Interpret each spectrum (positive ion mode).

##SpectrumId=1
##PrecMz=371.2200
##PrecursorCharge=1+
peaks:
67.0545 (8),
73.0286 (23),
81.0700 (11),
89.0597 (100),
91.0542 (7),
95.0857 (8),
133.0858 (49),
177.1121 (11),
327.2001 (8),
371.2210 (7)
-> Likely formula C23H30O4 ([M+H]+, ion C23H31O4+). This scan alone may not settle the call. Confidence 0.81. Elutes at 262 s.
Annotated peaks: 67.0545 = C5H7+; 73.0286 = C3H5O2+; 81.0700 = C6H9+; 91.0542 = C7H7+; 95.0857 = C7H11+; 371.2210 = C23H31O4+ (precursor)

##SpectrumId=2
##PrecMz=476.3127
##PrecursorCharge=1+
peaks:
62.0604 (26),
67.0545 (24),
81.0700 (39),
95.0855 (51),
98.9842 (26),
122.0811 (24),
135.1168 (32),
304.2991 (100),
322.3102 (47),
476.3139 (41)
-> Likely formula C24H46NO6P ([M+H]+, ion C24H47NO6P+). Confidence 0.88. Elutes at 264 s.
Annotated peaks: 62.0604 = C2H8NO+; 67.0545 = C5H7+; 81.0700 = C6H9+; 95.0855 = C7H11+; 98.9842 = H4O4P+; 122.0811 = C4H12NO3+; 135.1168 = C10H15+; 304.2991 = C21H38N+; 322.3102 = C21H40NO+; 476.3139 = C24H47NO6P+ (precursor)

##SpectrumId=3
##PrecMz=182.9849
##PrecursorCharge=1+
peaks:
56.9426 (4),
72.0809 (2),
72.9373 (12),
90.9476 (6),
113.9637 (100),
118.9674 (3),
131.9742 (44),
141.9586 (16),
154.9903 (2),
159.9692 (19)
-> Likely inorganic or metal-containing ion. Confidence 0.80. Elutes at 266 s.

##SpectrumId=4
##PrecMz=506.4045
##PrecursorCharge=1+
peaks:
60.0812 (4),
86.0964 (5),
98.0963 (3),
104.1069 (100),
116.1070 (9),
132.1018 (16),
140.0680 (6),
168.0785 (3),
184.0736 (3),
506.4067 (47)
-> Small ions: 132.1018 C6H14NO2+, 116.1070 C6H14NO+, 104.1069 C5H14NO+, 86.0964 C5H12N+. Ranked ion formulas (unconfirmed): C27H56NO7+, score 0.83. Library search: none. Elutes at 267 s.

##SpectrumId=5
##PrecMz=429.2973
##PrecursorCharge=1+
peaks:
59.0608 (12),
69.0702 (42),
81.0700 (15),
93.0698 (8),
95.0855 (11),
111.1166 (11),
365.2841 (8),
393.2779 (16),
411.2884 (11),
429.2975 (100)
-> Tentative composition C27H41O4+. This scan alone may not settle the call. Confidence 0.73. Elutes at 268 s.
Annotated peaks: 69.0702 = C5H9+; 81.0700 = C6H9+; 93.0698 = C7H9+; 95.0855 = C7H11+; 111.1166 = C8H15+; 365.2841 = C26H37O+ (loss of CH2O2 + H2O); 393.2779 = C27H37O2+ (loss of 2 H2O); 411.2884 = C27H39O3+ (loss of H2O); 429.2975 = C27H41O4+ (precursor)

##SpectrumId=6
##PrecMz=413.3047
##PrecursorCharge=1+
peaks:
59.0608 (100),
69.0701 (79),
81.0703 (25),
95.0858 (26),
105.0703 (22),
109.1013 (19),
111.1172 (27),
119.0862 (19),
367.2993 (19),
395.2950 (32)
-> Composition C27H41O3+; not identified further. Likely class: Steroids and steroid derivatives. Confidence 1.00. Elutes at 269 s.
Annotated peaks: 69.0701 = C5H9+; 81.0703 = C6H9+; 95.0858 = C7H11+; 105.0703 = C8H9+; 109.1013 = C8H13+; 111.1172 = C8H15+; 119.0862 = C9H11+; 367.2993 = C26H39O+ (loss of CH2O2); 395.2950 = C27H39O2+ (loss of H2O)

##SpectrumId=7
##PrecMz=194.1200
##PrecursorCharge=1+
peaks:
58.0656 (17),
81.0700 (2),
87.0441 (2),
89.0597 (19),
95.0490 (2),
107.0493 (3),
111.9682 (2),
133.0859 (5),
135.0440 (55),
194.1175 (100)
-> Likely formula C11H15NO2 ([M+H]+, ion C11H16NO2+). Confidence 0.82. Elutes at 270 s.
Annotated peaks: 58.0656 = C3H8N+; 87.0441 = C4H7O2+; 107.0493 = C7H7O+ (loss of C4H9NO); 135.0440 = C8H7O2+ (loss of C3H9N); 194.1175 = C11H16NO2+ (precursor)
Possible structures for C11H15NO2 [M+H]+ (probability): 0.20 Butyl 4-aminobenzoate, CCCCOC(=O)c1ccc(N)cc1; 0.04 pentyl pyridine-4-carboxylate, CCCCCOC(=O)c1ccncc1; 0.76 none of these

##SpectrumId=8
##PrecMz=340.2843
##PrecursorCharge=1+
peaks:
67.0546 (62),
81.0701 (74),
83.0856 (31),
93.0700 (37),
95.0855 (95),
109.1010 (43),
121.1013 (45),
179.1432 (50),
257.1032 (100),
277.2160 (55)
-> Composition C20H38NO3+; not identified further. Confidence 1.00. Elutes at 270 s.
Annotated peaks: 67.0546 = C5H7+; 81.0701 = C6H9+; 83.0856 = C6H11+; 93.0700 = C7H9+; 95.0855 = C7H11+; 109.1010 = C8H13+; 121.1013 = C9H13+; 179.1432 = C12H19O+; 277.2160 = C18H29O2+ (loss of C2H9NO)

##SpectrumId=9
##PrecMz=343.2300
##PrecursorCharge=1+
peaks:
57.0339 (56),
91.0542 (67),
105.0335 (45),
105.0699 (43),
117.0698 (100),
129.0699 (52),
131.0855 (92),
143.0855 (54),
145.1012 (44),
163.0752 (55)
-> Small ions: 143.0855 C11H11+, 131.0855 C10H11+, 129.0699 C10H9+, 117.0698 C9H9+, 105.0699 C8H9+, 91.0542 C7H7+, 57.0339 C3H5O+. No formula scored well. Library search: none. Elutes at 270 s.

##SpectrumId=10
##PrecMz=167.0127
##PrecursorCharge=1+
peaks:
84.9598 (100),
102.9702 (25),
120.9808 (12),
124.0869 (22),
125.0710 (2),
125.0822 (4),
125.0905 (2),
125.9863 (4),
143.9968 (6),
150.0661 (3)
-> Likely calcium adduct ion: CaC5H7N2O2+. Confidence 0.89. Elutes at 271 s.

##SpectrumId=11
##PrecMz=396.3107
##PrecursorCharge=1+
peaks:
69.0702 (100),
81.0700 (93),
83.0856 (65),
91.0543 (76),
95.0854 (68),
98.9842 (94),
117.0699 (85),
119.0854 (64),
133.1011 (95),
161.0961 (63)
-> Tentative composition C23H42NO4+. Confidence 0.88. Elutes at 272 s.
Annotated peaks: 69.0702 = C5H9+; 81.0700 = C6H9+; 83.0856 = C6H11+; 91.0543 = C7H7+; 95.0854 = C7H11+; 117.0699 = C9H9+; 119.0854 = C9H11+; 133.1011 = C10H13+; 161.0961 = C11H13O+

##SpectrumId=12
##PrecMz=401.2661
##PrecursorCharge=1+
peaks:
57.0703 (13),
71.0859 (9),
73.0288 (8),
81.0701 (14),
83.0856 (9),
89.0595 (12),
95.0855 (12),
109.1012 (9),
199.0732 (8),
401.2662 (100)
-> Tentative composition C23H38NaO4+. Confidence 0.86. Elutes at 272 s.
Annotated peaks: 57.0703 = C4H9+; 71.0859 = C5H11+; 73.0288 = C3H5O2+; 81.0701 = C6H9+; 83.0856 = C6H11+; 95.0855 = C7H11+; 109.1012 = C8H13+; 199.0732 = C11H12NaO2+; 401.2662 = C23H38NaO4+ (precursor)

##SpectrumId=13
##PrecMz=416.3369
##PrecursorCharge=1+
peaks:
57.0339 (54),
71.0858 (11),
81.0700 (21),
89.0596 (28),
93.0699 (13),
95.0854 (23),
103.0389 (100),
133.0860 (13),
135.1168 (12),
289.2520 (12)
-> Tentative composition C23H46NO5+. Confidence 0.58. Elutes at 272 s.
Annotated peaks: 57.0339 = C3H5O+; 71.0858 = C5H11+; 81.0700 = C6H9+; 93.0699 = C7H9+; 95.0854 = C7H11+; 103.0389 = C4H7O3+; 135.1168 = C10H15+; 289.2520 = C20H33O+

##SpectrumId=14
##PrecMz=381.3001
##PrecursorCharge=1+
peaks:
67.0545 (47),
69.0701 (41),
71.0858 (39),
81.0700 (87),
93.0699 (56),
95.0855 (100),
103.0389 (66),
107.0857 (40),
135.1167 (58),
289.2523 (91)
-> Likely formula C23H40O4 ([M+H]+, ion C23H41O4+). Confidence 0.93. Elutes at 273 s.
Annotated peaks: 67.0545 = C5H7+; 69.0701 = C5H9+; 71.0858 = C5H11+; 81.0700 = C6H9+; 93.0699 = C7H9+; 95.0855 = C7H11+; 103.0389 = C4H7O3+; 107.0857 = C8H11+; 135.1167 = C10H15+; 289.2523 = C20H33O+ (loss of C3H8O3)

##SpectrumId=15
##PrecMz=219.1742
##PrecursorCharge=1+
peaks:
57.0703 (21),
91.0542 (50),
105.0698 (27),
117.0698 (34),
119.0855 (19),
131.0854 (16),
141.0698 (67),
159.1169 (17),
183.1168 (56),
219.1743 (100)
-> Likely formula C15H22O ([M+H]+, ion C15H23O+). Confidence 0.88. Elutes at 274 s.
Annotated peaks: 57.0703 = C4H9+; 91.0542 = C7H7+; 105.0698 = C8H9+; 117.0698 = C9H9+; 119.0855 = C9H11+; 131.0854 = C10H11+ (loss of C5H12O); 159.1169 = C12H15+ (loss of C3H8O); 219.1743 = C15H23O+ (precursor)
Possible structures for C15H22O [M+H]+ (probability): 0.15 3,5-Di-tert-butylbenzaldehyde, CC(C)(C)c1cc(C=O)cc(C(C)(C)C)c1; 0.85 none of these

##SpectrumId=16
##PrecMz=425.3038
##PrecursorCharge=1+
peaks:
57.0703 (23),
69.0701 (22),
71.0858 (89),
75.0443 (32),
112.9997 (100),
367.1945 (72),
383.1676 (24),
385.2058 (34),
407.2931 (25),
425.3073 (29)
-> Tentative composition C28H41O3+. Confidence 0.66. Elutes at 274 s.
Annotated peaks: 57.0703 = C4H9+; 69.0701 = C5H9+; 71.0858 = C5H11+; 75.0443 = C3H7O2+; 407.2931 = C28H39O2+ (loss of H2O); 425.3073 = C28H41O3+ (precursor)

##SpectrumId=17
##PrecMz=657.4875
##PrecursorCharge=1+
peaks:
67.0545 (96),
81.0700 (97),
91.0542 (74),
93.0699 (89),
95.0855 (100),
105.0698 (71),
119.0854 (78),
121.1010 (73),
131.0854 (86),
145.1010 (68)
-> Tentative composition C44H65O4+. Confidence 0.82. Elutes at 275 s.
Annotated peaks: 67.0545 = C5H7+; 81.0700 = C6H9+; 91.0542 = C7H7+; 93.0699 = C7H9+; 95.0855 = C7H11+; 105.0698 = C8H9+; 119.0854 = C9H11+; 121.1010 = C9H13+; 131.0854 = C10H11+; 145.1010 = C11H13+

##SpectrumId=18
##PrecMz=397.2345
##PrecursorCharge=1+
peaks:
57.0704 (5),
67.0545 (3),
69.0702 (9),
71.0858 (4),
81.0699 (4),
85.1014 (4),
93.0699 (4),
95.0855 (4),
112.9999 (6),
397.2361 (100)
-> Tentative composition C23H34NaO4+. Confidence 0.68. Elutes at 276 s.
Annotated peaks: 57.0704 = C4H9+; 67.0545 = C5H7+; 69.0702 = C5H9+; 71.0858 = C5H11+; 81.0699 = C6H9+; 85.1014 = C6H13+; 93.0699 = C7H9+; 95.0855 = C7H11+; 397.2361 = C23H34NaO4+ (precursor)
Possible structures for C23H34O4 [M+Na]+ (probability): 0.10 21-acetoxypregnenolone, CC(=O)OCC(=O)C1CCC2C3CC=C4CC(O)CCC4(C)C3CCC12C; 0.90 none of these

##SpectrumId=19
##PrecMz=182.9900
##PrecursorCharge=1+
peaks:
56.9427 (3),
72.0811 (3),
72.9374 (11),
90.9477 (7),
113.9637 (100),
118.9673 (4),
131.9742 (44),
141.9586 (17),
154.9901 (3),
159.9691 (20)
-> Likely inorganic or metal-containing ion. Confidence 0.80. Elutes at 277 s.

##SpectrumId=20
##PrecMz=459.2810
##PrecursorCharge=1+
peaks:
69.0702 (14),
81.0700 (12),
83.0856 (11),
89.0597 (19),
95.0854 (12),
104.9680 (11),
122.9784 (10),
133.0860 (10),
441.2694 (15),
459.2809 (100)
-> [M+H]+ of C20H42O11; best candidate, uncertain: decaethylene glycol, OCCOCCOCCOCCOCCOCCOCCOCCOCCOCCO. This scan alone may not settle the call. Confidence 0.67. Elutes at 278 s.
Annotated peaks: 69.0702 = C5H9+; 81.0700 = C6H9+; 83.0856 = C6H11+; 89.0597 = C4H9O2+; 95.0854 = C7H11+; 133.0860 = C6H13O3+; 441.2694 = C20H41O10+ (loss of H2O); 459.2809 = C20H43O11+ (precursor)
Possible structures for C20H42O11 [M+H]+ (probability): 0.67 decaethylene glycol, OCCOCCOCCOCCOCCOCCOCCOCCOCCOCCO; 0.33 none of these

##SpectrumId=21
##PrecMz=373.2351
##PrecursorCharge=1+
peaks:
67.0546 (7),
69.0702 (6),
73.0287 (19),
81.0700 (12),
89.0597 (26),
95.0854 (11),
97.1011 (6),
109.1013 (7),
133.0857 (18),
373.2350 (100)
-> Tentative composition C21H34NaO4+. Another ion of the same compound would help confirm this. Confidence 0.60. Elutes at 278 s.
Annotated peaks: 67.0546 = C5H7+; 69.0702 = C5H9+; 73.0287 = C3H5O2+; 81.0700 = C6H9+; 95.0854 = C7H11+; 97.1011 = C7H13+; 109.1013 = C8H13+; 373.2350 = C21H34NaO4+ (precursor)

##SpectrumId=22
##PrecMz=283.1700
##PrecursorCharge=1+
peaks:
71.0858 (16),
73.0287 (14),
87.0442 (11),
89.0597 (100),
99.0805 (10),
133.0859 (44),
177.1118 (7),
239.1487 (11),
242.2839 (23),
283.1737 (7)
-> Small ions: 133.0859 C6H13O3+, 99.0805 C6H11O+, 89.0597 C4H9O2+, 87.0442 C4H7O2+, 73.0287 C3H5O2+, 71.0858 C5H11+. No formula scored well. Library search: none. Elutes at 278 s.

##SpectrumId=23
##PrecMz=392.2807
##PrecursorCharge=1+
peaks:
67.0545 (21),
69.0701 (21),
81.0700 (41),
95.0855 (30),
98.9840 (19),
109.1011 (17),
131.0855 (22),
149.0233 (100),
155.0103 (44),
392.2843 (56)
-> Small ions: 131.0855 C10H11+, 109.1011 C8H13+, 95.0855 C7H11+, 81.0700 C6H9+, 69.0701 C5H9+, 67.0545 C5H7+. No formula scored well. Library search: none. Elutes at 279 s.

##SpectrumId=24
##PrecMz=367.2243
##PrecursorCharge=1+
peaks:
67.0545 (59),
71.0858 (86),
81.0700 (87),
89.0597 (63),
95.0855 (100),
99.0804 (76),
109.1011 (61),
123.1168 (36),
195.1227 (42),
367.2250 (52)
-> Ranked ion formulas (unconfirmed): C17H36O6P+, score 0.50. Top candidate: [M+H]+ of C17H35O6P. Assuming C17H36O6P+: main product ions: 123.1168 C9H15+, 109.1011 C8H13+, 99.0804 C6H11O+, 95.0855 C7H11+, 89.0597 C4H9O2+, 81.0700 C6H9+, 71.0858 C5H11+, 67.0545 C5H7+. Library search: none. Elutes at 279 s.

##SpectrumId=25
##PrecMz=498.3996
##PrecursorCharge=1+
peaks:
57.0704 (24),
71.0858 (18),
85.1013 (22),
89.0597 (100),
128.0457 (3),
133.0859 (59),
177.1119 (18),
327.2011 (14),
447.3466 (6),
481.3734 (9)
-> Tentatively CCCCCCCCCCCOCCOCCOCCOCCOCCOCCOCCO or a related isomer (C25H52O8, [M+NH4]+). Confidence 0.53. Elutes at 280 s.
Annotated peaks: 57.0704 = C4H9+; 71.0858 = C5H11+; 85.1013 = C6H13+; 89.0597 = C4H9O2+; 133.0859 = C6H13O3+; 177.1119 = C8H17O4+; 327.2011 = C14H31O8+; 481.3734 = C25H53O8+ (loss of NH3)
Possible structures for C25H52O8 [M+NH4]+ (probability): 0.53 CCCCCCCCCCCOCCOCCOCCOCCOCCOCCOCCO; 0.47 none of these

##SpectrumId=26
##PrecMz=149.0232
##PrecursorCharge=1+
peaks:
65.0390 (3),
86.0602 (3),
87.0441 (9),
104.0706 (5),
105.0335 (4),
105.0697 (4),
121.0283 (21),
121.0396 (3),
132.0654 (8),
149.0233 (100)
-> Tentative composition C8H5O3+. Elutes at 280 s.

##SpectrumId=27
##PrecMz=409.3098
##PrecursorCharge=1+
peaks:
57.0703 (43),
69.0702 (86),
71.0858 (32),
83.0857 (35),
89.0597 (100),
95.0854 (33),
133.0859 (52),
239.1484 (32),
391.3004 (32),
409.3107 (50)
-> Tentative composition C28H41O2+. Confidence 0.63. Elutes at 280 s.
Annotated peaks: 57.0703 = C4H9+; 69.0702 = C5H9+; 71.0858 = C5H11+; 83.0857 = C6H11+; 95.0854 = C7H11+; 391.3004 = C28H39O+ (loss of H2O); 409.3107 = C28H41O2+ (precursor)

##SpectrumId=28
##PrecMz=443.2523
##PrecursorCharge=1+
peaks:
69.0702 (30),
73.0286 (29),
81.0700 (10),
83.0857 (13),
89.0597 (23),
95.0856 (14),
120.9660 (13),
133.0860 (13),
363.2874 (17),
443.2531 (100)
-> Neutral losses: HPO3 to 363.2874. Small ions: 133.0860 C6H13O3+, 95.0856 C7H11+, 89.0597 C4H9O2+, 83.0857 C6H11+, 81.0700 C6H9+, 73.0286 C3H5O2+, 69.0702 C5H9+. Ranked ion formulas (unconfirmed): C25H35N2O5+, score 0.38. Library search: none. Elutes at 281 s.

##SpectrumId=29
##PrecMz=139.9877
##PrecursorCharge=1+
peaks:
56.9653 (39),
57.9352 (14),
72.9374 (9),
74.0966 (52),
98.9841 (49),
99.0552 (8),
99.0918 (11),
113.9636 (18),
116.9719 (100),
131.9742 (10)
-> Likely inorganic or metal-containing ion. Confidence 0.80. Elutes at 281 s.

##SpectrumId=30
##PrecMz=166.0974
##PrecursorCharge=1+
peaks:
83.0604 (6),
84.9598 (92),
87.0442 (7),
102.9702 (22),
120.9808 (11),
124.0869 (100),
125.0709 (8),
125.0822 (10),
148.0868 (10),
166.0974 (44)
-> Tentative composition C8H12N3O+. Elutes at 283 s.

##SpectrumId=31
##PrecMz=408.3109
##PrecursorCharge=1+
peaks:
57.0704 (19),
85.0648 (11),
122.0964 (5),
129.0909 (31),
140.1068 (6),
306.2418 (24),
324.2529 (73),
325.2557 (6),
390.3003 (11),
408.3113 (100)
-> Tentative composition C24H42NO4+. This scan alone may not settle the call. Confidence 0.87. Elutes at 283 s.
Annotated peaks: 57.0704 = C4H9+; 85.0648 = C5H9O+; 122.0964 = C8H12N+; 129.0909 = C7H13O2+; 140.1068 = C8H14NO+; 306.2418 = C19H32NO2+; 324.2529 = C19H34NO3+ (loss of C5H8O); 390.3003 = C24H40NO3+ (loss of H2O); 408.3113 = C24H42NO4+ (precursor)

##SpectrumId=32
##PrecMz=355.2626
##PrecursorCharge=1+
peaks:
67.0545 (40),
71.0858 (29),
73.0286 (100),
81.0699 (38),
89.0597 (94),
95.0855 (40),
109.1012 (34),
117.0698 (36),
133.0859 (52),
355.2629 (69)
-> Composition C24H35O2+; not identified further. This scan alone may not settle the call. Confidence 0.97. Elutes at 285 s.
Annotated peaks: 67.0545 = C5H7+; 71.0858 = C5H11+; 73.0286 = C3H5O2+; 81.0699 = C6H9+; 95.0855 = C7H11+; 109.1012 = C8H13+; 117.0698 = C9H9+; 355.2629 = C24H35O2+ (precursor)

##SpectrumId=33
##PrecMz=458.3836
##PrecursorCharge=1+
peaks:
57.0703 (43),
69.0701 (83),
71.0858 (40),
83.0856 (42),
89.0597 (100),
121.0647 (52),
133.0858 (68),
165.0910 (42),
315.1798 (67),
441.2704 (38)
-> Small ions: 133.0858 C6H13O3+, 121.0647 C8H9O+, 89.0597 C4H9O2+, 83.0856 C6H11+, 71.0858 C5H11+, 69.0701 C5H9+, 57.0703 C4H9+. No formula scored well. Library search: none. Elutes at 287 s.

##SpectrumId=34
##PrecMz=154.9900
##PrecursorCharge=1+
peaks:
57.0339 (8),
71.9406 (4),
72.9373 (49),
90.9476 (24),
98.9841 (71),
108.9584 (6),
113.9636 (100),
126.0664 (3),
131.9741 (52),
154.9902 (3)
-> Likely inorganic or metal-containing ion. Confidence 0.80. Elutes at 288 s.

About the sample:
Source given for the study: environmental samples
Mass spectrometer: Q Exactive
Preparation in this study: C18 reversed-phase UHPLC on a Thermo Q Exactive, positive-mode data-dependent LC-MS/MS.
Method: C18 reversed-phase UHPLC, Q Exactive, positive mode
Title: EMP 500 Metabolomics
